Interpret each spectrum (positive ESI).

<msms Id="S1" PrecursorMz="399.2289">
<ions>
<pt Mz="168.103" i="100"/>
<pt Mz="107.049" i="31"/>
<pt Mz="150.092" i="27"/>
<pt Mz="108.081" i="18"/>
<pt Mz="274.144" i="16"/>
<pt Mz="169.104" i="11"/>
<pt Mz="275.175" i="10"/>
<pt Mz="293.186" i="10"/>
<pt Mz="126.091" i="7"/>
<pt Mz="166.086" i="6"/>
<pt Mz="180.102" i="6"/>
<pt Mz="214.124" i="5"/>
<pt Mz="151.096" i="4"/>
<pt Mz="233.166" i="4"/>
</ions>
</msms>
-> Ion C23H31N2O4+, likely [M+H]+ of C23H30N2O4; structure open. Observed at 6.1 min.
Annotated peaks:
107.049 C7H7O+
108.081 C7H10N+
126.091 C7H12NO+
150.092 C9H12NO+
166.086 C9H12NO2+
168.103 C9H14NO2+
180.102 C10H14NO2+
214.124 C14H16NO+ (loss of C9H15NO3)
233.166 C14H21N2O+ (loss of C9H10O3)
274.144 C16H20NO3+ (loss of C7H11NO)
275.175 C16H23N2O2+ (loss of C7H8O2)
293.186 C16H25N2O3+ (loss of C7H6O)

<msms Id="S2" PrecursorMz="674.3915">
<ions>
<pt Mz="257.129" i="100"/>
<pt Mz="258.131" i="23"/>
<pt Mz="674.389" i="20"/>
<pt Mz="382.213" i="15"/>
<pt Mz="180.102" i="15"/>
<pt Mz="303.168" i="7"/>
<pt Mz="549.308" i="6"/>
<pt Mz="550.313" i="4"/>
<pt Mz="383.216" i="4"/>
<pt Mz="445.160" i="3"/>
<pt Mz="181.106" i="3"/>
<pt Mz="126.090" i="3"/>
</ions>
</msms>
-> Ion C38H52N5O6+, likely [M+H]+ of C38H51N5O6; structure open. Observed at 6.2 min.
Annotated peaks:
180.102 C10H14NO2+
257.129 C15H17N2O2+
382.213 C22H28N3O3+
550.313 C33H44NO6+ (loss of C5H8N4)
674.389 C38H52N5O6+ precursor

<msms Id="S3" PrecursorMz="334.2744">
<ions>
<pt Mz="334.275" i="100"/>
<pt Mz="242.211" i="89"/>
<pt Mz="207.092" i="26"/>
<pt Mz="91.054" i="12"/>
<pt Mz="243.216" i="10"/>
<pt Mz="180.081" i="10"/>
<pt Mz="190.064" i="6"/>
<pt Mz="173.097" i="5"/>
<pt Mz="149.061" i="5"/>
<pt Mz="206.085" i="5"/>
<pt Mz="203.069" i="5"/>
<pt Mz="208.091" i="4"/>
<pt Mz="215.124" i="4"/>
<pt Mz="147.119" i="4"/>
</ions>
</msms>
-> Ion C21H36NO2+, likely [M+H]+ of C21H35NO2; structure open. Observed at 6.2 min.
Annotated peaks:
91.054 C7H7+
173.097 C12H13O+ (loss of C9H23NO)
242.211 C14H28NO2+ (loss of C7H8)
334.275 C21H36NO2+ precursor

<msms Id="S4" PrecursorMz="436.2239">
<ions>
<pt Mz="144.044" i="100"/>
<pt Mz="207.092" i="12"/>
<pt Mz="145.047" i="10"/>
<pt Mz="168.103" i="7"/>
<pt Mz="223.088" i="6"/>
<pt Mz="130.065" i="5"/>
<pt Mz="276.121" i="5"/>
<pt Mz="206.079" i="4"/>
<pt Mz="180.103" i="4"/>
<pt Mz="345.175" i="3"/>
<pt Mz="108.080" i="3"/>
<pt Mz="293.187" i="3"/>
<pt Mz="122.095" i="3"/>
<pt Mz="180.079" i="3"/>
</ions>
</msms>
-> Ion C25H30N3O4+, likely [M+H]+ of C25H29N3O4; structure open. Observed at 6.2 min.
Annotated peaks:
130.065 C9H8N+
144.044 C9H6NO+
180.103 C10H14NO2+
207.092 C14H11N2+
223.088 C14H11N2O+
276.121 C15H18NO4+ (loss of C10H12N2)

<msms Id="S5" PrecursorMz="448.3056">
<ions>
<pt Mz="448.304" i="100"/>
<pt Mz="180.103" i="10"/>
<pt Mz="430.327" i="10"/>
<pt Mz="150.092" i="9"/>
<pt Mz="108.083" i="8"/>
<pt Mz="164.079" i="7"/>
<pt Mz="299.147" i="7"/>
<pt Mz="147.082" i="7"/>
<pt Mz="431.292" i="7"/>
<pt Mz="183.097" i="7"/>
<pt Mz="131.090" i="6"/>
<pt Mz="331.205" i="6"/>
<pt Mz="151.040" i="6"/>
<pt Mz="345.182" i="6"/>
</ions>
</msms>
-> Tentative composition C26H42NO5+. Observed at 6.2 min.

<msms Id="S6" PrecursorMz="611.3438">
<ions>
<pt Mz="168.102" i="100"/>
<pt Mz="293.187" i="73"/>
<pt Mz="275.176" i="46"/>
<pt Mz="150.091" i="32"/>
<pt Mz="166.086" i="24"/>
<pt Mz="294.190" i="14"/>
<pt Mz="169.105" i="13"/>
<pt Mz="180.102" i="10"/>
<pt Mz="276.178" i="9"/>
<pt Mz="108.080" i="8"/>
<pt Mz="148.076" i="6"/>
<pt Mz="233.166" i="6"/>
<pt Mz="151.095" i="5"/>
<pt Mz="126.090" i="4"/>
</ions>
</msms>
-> Tentative composition C33H47N4O7+. Class: Tetrapyrroles and derivatives. Observed at 6.4 min.
Annotated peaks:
126.090 C7H12NO+
148.076 C9H10NO+
150.091 C9H12NO+
166.086 C9H12NO2+
168.102 C9H14NO2+
180.102 C10H14NO2+
233.166 C14H21N2O+
275.176 C16H23N2O2+
293.187 C16H25N2O3+

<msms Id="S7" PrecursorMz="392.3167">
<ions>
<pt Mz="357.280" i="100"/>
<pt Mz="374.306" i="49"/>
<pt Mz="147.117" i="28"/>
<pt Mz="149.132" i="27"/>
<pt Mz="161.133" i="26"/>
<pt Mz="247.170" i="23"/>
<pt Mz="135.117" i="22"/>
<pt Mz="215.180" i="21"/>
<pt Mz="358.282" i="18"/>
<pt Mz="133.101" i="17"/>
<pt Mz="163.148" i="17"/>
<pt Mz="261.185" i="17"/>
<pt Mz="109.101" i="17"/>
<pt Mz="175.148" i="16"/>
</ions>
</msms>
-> Ion formula C24H42NO3+; adduct and structure open. This scan alone may not settle the call. Observed at 6.5 min.
Annotated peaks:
109.101 C8H13+
133.101 C10H13+
135.117 C10H15+
147.117 C11H15+
149.132 C11H17+
161.133 C12H17+
163.148 C12H19+
175.148 C13H19+
215.180 C16H23+ (loss of C8H19NO3)
247.170 C16H23O2+ (loss of C8H19NO)
261.185 C17H25O2+ (loss of C7H17NO)
357.280 C24H37O2+ (loss of H2O + NH3)
374.306 C24H40NO2+ (loss of H2O)

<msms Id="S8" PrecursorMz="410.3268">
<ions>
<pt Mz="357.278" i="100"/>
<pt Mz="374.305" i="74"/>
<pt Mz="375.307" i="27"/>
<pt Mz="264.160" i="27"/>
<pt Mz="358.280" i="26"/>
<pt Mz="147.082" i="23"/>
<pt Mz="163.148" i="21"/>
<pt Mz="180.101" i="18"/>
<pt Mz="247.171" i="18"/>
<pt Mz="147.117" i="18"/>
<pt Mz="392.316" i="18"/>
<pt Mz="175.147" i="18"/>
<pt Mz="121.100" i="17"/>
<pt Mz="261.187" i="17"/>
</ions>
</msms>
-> Ion formula C24H44NO4+; adduct and structure open. This scan alone may not settle the call. Observed at 6.5 min.
Annotated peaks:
147.082 C10H11O+
147.117 C11H15+
163.148 C12H19+
175.147 C13H19+
180.101 C10H14NO2+
357.278 C24H37O2+ (loss of 2 H2O + NH3)
374.305 C24H40NO2+ (loss of 2 H2O)
392.316 C24H42NO3+ (loss of H2O)

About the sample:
Source: Homo sapiens
Acquired on: maXis
Study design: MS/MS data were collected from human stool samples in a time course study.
Method: maXis instrument, MS/MS
Material: stool
Dataset: Human Stool Study from Human Stool
